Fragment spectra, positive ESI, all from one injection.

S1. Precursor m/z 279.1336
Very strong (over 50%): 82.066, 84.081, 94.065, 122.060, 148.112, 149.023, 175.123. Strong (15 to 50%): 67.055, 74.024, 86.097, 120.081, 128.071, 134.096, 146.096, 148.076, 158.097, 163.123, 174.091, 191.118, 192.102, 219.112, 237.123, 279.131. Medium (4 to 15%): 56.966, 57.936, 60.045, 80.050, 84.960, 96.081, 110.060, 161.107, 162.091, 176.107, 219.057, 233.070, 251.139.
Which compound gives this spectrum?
Best ion formula, uncertain: C14H19N2O4+. Eluted at 3.0 min.
Annotated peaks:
60.045 C2H6NO+
67.055 C5H7+
74.024 C2H4NO2+
80.050 C5H6N+
82.066 C5H8N+
84.081 C5H10N+
86.097 C5H12N+
94.065 C6H8N+
96.081 C6H10N+
110.060 C6H8NO+
120.081 C8H10N+
122.060 C7H8NO+
128.071 C6H10NO2+
134.096 C9H12N+
146.096 C10H12N+
148.076 C9H10NO+
148.112 C10H14N+
149.023 C8H5O3+
158.097 C11H12N+
161.107 C10H13N2+
162.091 C10H12NO+
163.123 C10H15N2+
174.091 C11H12NO+
175.123 C11H15N2+
176.107 C11H14NO+
191.118 C11H15N2O+
192.102 C11H14NO2+
219.112 C12H15N2O2+
237.123 C12H17N2O3+
251.139 C13H19N2O3+

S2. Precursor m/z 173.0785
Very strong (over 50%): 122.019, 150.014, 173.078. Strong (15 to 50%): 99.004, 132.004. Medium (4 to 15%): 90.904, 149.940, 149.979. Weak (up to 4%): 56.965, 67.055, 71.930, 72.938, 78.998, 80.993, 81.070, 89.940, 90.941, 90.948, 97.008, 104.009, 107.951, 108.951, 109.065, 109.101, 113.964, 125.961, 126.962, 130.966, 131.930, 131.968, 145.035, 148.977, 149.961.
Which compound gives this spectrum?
Ion formula C6H14NaO4+; adduct and structure open. Another ion of the same compound would help confirm this. Some main peaks are unassigned, so the spectrum may be mixed. Eluted at 3.1 min.

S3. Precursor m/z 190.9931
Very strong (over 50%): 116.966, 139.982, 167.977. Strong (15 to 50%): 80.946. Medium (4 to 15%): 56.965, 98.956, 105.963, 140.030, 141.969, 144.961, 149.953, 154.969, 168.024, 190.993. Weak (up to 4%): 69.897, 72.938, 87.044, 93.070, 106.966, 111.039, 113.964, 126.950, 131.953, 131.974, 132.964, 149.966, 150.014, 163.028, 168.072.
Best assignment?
Reads as inorganic or metal-containing ion. Eluted at 3.1 min.

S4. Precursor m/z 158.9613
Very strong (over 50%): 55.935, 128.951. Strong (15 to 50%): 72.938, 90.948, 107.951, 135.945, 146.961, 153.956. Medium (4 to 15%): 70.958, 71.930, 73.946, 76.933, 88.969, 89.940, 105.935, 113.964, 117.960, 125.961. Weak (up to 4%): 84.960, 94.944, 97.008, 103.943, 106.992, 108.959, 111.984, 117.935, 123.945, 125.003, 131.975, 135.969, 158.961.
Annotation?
Reads as inorganic or metal-containing ion. Eluted at 3.1 min.

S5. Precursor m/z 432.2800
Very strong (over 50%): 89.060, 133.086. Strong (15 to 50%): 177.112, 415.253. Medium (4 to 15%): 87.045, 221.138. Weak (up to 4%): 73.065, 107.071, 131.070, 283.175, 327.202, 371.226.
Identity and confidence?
Likely Nonaethylene glycol, OCCOCCOCCOCCOCCOCCOCCOCCOCCO (C18H38O10, [M+NH4]+). Class: Organooxygen compounds. Eluted at 3.1 min.
Annotated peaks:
87.045 C4H7O2+
89.060 C4H9O2+ from *CCOCCO
133.086 C6H13O3+ from *CCOCCOCCO
177.112 C8H17O4+ from *CCOCCOCCOCCO
221.138 C10H21O5+ from *CCOCCOCCOCCOCCO
415.253 C18H39O10+
Ranked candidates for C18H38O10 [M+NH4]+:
Nonaethylene glycol, OCCOCCOCCOCCOCCOCCOCCOCCOCCO: 0.88
something else: 0.12

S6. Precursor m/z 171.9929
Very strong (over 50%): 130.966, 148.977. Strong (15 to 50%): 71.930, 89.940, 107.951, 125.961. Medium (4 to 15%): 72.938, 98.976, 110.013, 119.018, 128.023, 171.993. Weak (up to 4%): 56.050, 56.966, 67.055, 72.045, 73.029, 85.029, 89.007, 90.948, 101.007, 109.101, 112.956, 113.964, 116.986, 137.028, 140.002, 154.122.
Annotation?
Reads as inorganic or metal-containing ion. Eluted at 3.1 min.

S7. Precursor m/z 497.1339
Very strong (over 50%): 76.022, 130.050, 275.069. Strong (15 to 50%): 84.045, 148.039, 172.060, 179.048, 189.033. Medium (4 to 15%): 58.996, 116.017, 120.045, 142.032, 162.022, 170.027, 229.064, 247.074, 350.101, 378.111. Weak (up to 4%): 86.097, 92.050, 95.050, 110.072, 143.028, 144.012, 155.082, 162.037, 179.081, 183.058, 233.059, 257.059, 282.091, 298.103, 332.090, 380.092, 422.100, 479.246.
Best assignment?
Likely formula C20H24N4O9S ([M+H]+, ion C20H25N4O9S+). Class: Carboxylic acids and derivatives. Eluted at 3.2 min.
Annotated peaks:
58.996 C2H3S+
76.022 C2H6NS+
84.045 C4H6NO+
116.017 C4H6NOS+
120.045 C7H6NO+
130.050 C5H8NO3+
142.032 C6H8NOS+
148.039 C8H6NO2+
162.022 C5H8NO3S+
170.027 C7H8NO2S+
172.060 C7H10NO4+
179.048 C5H11N2O3S+
275.069 C10H15N2O5S+
350.101 C12H20N3O7S+

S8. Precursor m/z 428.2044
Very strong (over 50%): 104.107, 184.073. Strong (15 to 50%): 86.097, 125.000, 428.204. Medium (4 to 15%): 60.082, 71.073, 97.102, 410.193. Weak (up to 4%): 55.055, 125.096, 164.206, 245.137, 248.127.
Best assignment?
Likely the lipid LPC 9:1;O2 (C17H34NO9P, [M+H]+). Eluted at 3.2 min.
Annotated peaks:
60.082 C3H10N+
86.097 C5H12N+
97.102 C7H13+
104.107 C5H14NO+
125.000 C2H6O4P+
184.073 C5H15NO4P+
410.193 C17H33NO8P+
428.204 C17H35NO9P+ (precursor)

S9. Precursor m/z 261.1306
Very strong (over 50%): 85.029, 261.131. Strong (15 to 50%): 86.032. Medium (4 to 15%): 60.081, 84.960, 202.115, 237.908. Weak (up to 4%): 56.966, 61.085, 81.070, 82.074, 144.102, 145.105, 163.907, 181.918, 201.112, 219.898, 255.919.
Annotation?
Likely pentaethylene glycol, OCCOCCOCCOCCOCCO (C10H22O6, [M+Na]+). Class: Organooxygen compounds. Another ion of the same compound would help confirm this. Eluted at 3.2 min.
Annotated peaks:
81.070 C6H9+
85.029 C4H5O2+
201.112 C10H17O4+
261.131 C10H22NaO6+ (precursor)

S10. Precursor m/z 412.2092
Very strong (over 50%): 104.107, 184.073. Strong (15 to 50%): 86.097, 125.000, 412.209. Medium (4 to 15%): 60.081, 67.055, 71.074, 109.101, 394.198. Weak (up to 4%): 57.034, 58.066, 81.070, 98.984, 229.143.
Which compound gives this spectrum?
A weak lead: LPC 9:1;O, C17H34NO8P, [M+H]+. Eluted at 3.2 min.
Annotated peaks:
60.081 C3H10N+
67.055 C5H7+
86.097 C5H12N+
104.107 C5H14NO+
109.101 C8H13+
125.000 C2H6O4P+
184.073 C5H15NO4P+
394.198 C17H33NO7P+
412.209 C17H35NO8P+ (precursor)

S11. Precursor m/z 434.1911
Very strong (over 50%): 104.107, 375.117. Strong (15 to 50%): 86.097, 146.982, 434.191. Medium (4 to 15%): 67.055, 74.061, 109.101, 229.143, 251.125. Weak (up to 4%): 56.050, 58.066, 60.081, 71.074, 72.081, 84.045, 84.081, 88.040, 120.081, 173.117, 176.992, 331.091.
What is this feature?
A weak lead: LPC 9:1;O, C17H34NO8P, [M+Na]+. Eluted at 3.2 min.
Annotated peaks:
67.055 C5H7+
74.061 C3H8NO+
86.097 C5H12N+
104.107 C5H14NO+
109.101 C8H13+
146.982 C2H5NaO4P+
229.143 C12H21O4+
251.125 C12H20NaO4+
375.117 C14H25NaO8P+
434.191 C17H34NNaO8P+ (precursor)

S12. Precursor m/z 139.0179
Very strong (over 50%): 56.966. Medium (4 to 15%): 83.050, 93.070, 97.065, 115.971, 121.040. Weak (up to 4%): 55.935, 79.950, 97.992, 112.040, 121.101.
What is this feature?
Reads as calcium adduct ion (CaC4H7N2O+). This scan alone may not settle the call. Eluted at 3.2 min.

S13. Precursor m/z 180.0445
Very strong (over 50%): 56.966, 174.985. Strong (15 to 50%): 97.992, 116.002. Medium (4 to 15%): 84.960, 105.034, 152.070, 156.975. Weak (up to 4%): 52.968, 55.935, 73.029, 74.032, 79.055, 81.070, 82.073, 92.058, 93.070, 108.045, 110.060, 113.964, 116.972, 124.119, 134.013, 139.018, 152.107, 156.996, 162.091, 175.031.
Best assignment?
Reads as calcium adduct ion (CaC6H10N3O+). Eluted at 3.3 min.

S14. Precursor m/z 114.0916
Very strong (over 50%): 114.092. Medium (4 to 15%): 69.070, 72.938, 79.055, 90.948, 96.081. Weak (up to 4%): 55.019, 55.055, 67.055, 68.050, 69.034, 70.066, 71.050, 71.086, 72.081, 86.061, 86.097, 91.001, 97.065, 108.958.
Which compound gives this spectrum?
[M+H]+ of C6H11NO; best candidate, uncertain: Caprolactam, OC1=NCCCCC1. Eluted at 3.3 min.
Annotated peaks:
55.019 C3H3O+
55.055 C4H7+
67.055 C5H7+
68.050 C4H6N+
69.034 C4H5O+
69.070 C5H9+
70.066 C4H8N+
71.050 C4H7O+
71.086 C5H11+
72.081 C4H10N+
79.055 C6H7+
86.061 C4H8NO+
86.097 C5H12N+
96.081 C6H10N+
97.065 C6H9O+
114.092 C6H12NO+ (precursor)
Ranked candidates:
Caprolactam, OC1=NCCCCC1 as [M+H]+: 0.67
Aminocaproic acid, NCCCCCC(=O)O as [M+H-H2O]+: 0.04
something else: 0.29

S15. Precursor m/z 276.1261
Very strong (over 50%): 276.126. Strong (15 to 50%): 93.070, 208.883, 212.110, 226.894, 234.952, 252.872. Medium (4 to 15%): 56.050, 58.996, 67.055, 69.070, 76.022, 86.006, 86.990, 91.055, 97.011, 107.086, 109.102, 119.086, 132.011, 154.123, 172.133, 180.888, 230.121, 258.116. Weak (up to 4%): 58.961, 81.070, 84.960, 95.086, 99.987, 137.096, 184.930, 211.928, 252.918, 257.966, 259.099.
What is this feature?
Best ion formula, uncertain: C12H22NO4S+. Eluted at 3.3 min.
Annotated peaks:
56.050 C3H6N+
58.996 C2H3S+
67.055 C5H7+
69.070 C5H9+
76.022 C2H6NS+
81.070 C6H9+
86.006 C3H4NS+
86.990 C3H3OS+
91.055 C7H7+
93.070 C7H9+
95.086 C7H11+
97.011 C5H5S+
107.086 C8H11+
109.102 C8H13+
119.086 C9H11+
132.011 C4H6NO2S+
137.096 C9H13O+
154.123 C9H16NO+
172.133 C9H18NO2+
212.110 C11H18NOS+
230.121 C11H20NO2S+
258.116 C12H20NO3S+
276.126 C12H22NO4S+ (precursor)

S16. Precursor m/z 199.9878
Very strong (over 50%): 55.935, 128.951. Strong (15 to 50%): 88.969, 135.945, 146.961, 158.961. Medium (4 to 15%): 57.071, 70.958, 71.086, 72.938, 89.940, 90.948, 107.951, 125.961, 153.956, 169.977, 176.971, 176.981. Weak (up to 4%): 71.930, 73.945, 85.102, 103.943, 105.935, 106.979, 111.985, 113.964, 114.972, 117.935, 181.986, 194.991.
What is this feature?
Reads as inorganic or metal-containing ion. Eluted at 3.4 min.

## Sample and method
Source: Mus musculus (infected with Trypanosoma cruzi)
MS platform: Q Exactive
Preparation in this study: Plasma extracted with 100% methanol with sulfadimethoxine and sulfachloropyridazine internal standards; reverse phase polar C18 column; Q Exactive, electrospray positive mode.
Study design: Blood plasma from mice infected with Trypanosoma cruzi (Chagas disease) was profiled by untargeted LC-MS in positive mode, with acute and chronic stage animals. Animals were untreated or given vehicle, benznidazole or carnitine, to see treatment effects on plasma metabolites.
Run details: latitude and longitude as deposited: 35.19 N, 97.44 W; extract: methanol (100%); treatment: carnitine; method: polar C18, positive mode, Q Exactive; material: blood plasma; health: chronic Chagas disease
Title: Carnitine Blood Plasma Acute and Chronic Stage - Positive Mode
